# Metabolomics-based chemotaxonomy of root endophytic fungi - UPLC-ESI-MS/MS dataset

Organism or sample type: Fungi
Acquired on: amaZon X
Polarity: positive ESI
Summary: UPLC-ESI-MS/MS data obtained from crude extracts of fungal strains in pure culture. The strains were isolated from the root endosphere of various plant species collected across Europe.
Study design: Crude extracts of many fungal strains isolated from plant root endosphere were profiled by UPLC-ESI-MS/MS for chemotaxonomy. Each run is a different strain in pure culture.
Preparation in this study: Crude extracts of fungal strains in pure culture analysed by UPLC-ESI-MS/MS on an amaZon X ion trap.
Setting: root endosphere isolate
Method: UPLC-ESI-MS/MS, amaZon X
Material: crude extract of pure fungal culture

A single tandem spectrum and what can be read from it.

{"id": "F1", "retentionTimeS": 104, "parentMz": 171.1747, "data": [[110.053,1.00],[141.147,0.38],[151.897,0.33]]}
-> Tentative composition C11H23O+. Much of the strong signal is not assigned to this ion.
